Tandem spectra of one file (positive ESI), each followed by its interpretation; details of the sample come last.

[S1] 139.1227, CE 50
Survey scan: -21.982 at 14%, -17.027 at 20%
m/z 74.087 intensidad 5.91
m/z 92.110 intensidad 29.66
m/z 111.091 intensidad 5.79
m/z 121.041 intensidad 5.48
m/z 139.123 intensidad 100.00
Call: Composition C8H15N2+; not identified further. A better scan would help confirm this. Eluted at 6.1 min.

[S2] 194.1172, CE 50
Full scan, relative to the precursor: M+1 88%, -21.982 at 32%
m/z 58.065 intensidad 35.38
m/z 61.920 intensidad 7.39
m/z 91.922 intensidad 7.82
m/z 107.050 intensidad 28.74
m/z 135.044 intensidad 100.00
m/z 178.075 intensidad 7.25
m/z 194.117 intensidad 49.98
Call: Neutral losses: C3H9N to 135.044. Fragments with one fitting formula: 107.050 C7H7O+, 58.065 C3H8N+. No confident formula. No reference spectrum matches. Eluted at 6.1 min.

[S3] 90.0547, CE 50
m/z 44.049 intensidad 100.00 [C2H6N+ (CH2O2 lost)]
m/z 59.950 intensidad 8.95
m/z 72.081 intensidad 42.72
Call: Ion C3H8NO2+, likely [M+H]+ of C3H7NO2; structure open. (p = 0.78). Eluted at 6.1 min.
Candidates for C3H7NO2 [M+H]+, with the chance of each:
- beta-Alanine, NCCC(=O)O 0.11
- Alanine, CC(N)C(=O)O 0.04
- Sarcosine, CNCC(=O)O 0.04
- none of these 0.81

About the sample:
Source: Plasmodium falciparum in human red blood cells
Instrument: Thermo Orbitrap Exploris 240
Health: infected
Treatment: vehicle (DMSO)
Time: 8 h
Material: red blood cells
Strain: PfD7-GFP
This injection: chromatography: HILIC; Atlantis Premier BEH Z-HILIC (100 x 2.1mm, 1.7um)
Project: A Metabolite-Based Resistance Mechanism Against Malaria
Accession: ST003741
